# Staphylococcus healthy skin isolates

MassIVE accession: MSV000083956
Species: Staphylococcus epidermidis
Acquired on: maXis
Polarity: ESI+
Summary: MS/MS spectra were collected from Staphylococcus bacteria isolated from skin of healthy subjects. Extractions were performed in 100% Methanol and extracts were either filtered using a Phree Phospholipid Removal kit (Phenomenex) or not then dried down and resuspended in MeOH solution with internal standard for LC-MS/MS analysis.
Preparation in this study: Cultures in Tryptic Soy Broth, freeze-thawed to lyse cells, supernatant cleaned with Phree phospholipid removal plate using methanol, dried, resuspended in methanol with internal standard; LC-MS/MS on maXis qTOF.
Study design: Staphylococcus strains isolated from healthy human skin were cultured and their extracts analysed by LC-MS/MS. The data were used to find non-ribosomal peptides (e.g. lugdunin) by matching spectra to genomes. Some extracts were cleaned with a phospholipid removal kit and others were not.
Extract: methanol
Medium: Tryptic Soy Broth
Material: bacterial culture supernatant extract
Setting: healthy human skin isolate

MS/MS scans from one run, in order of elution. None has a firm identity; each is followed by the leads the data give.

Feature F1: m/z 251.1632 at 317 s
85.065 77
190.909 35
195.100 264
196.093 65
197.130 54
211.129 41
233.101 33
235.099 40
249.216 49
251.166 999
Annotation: Best ion formula, uncertain: C15H23O3+. Confidence 0.51.
Peak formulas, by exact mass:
- 85.065: C5H9O+
- 195.100: C11H15O3+ loss of C4H8
- 197.130: C15H17+ loss of 3 H2O
- 251.166: precursor

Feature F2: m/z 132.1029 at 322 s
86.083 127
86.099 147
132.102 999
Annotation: Composition C6H14NO2+; not identified further. This scan alone may not settle the call.

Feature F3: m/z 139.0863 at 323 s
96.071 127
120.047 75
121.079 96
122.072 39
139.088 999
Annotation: Composition C7H11N2O+; not identified further. This scan alone may not settle the call.

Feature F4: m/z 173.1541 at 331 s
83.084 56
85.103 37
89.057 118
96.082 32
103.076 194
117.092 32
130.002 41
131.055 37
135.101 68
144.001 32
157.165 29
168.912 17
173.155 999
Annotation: C10H21O2+; most likely C10H20O2 as [M+H]+. No structure assigned.

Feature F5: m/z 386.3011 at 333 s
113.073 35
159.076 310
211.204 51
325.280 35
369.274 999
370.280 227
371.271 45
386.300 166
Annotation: Tentatively Citrulline-C14:0, CCCCCCCCCCCCCC(=O)NC(CCCNC(N)=O)C(=O)O or a related isomer (C20H39N3O4, [M+H]+). This structure is predicted, not taken from a compound database. Likely class: Carboxylic acids and derivatives. Confidence 0.54.
Possible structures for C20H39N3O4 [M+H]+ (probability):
- Citrulline-C14:0, CCCCCCCCCCCCCC(=O)NC(CCCNC(N)=O)C(=O)O (in silico), p=0.54
- other, p=0.46
Peak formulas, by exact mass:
- 159.076: C6H11N2O3+
- 211.204: C14H27O+
- 369.274: C20H37N2O4+ loss of NH3
- 386.300: precursor

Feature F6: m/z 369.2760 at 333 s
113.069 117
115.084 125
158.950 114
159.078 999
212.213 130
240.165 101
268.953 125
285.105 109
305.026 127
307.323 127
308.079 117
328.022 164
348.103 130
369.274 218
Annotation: Best ion formula, uncertain: C20H37N2O4+. This scan alone may not settle the call.

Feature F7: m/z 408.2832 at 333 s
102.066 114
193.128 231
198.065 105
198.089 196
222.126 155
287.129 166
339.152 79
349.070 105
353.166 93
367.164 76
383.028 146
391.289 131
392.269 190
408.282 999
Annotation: Composition C20H39N3NaO4+; not identified further. This ion alone may not settle the call.

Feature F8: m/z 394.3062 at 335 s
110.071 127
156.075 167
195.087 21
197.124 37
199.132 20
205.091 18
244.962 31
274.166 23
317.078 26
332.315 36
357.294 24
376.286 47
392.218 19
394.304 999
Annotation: Best ion formula, uncertain: C22H40N3O3+. Confidence 0.67.
Peak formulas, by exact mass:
- 110.071: C5H8N3+
- 156.075: C6H10N3O2+
- 199.132: C11H19O3+
- 394.304: precursor

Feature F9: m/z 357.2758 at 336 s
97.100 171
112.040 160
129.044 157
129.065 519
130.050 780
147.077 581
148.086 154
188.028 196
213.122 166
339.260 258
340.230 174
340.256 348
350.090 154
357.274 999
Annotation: Likely Gln-C14:0, CCCCCCCCCCCCCC(=O)NC(CCC(N)=O)C(=O)O or a close isomer (C19H36N2O4, [M+H]+). Likely class: Carboxylic acids and derivatives. Confidence 0.75.
Possible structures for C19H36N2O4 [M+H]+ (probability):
- Gln-C14:0, CCCCCCCCCCCCCC(=O)NC(CCC(N)=O)C(=O)O, p=0.43
- 5-amino-5-oxo-4-(tetradecanoylamino)pentanoic acid, CCCCCCCCCCCCCC(=O)NC(CCC(=O)O)C(N)=O, p=0.13
- 2-amino-5-oxo-5-(tetradecanoylamino)pentanoic acid, CCCCCCCCCCCCCC(=O)NC(=O)CCC(N)C(=O)O, p=0.05
- other, p=0.39
Peak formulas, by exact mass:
- 97.100: C7H13+
- 112.040: C5H6NO2+
- 129.044: C8H5N2+
- 129.065: C5H9N2O2+
- 130.050: C5H8NO3+
- 147.077: C5H11N2O3+
- 213.122: C10H17N2O3+
- 339.260: C19H35N2O3+ loss of H2O
- 357.274: precursor

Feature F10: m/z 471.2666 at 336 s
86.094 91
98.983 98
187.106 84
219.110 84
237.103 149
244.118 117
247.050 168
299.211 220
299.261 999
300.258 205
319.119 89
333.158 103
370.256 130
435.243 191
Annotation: Probably LPG 15:0, C21H43O9P, as [M+H]+. This scan alone may not settle the call. Confidence 0.71.
Peak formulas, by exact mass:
- 98.983: H4O4P+
- 299.261: C18H35O3+

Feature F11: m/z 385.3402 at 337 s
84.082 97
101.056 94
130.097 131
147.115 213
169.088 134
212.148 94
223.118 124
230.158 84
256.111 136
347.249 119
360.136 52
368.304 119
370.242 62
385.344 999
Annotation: Composition C22H45N2O3+; not identified further. This scan alone may not settle the call.

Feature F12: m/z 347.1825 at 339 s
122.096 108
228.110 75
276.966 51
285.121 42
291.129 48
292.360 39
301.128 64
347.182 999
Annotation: Best ion formula, uncertain: C18H28NaO5+. This ion alone may not settle the call.

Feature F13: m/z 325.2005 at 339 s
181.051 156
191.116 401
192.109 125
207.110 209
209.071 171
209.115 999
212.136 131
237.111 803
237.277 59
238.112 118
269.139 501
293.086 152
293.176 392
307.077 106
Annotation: Neutral losses: CH4O to 293.176, C4H8 to 269.139.

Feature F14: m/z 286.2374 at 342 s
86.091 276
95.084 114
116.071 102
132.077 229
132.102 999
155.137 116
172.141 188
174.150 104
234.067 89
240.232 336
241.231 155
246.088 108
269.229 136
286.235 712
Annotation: Best ion formula, uncertain: C16H32NO3+. Confidence 0.65.
Peak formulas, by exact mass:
- 95.084: C7H11+
- 116.071: C5H10NO2+
- 132.102: C6H14NO2+
- 174.150: C9H20NO2+
- 240.232: C15H30NO+ loss of CH2O2
- 286.235: precursor

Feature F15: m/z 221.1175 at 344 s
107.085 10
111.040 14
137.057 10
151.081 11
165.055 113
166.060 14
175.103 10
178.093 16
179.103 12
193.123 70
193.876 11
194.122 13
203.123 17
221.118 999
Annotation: C13H17O3+; most likely C13H16O3 as [M+H]+. No structure assigned. Confidence 0.71.
Peak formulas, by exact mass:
- 107.085: C8H11+
- 165.055: C9H9O3+ loss of C4H8
- 193.123: C12H17O2+ loss of CO
- 221.118: precursor
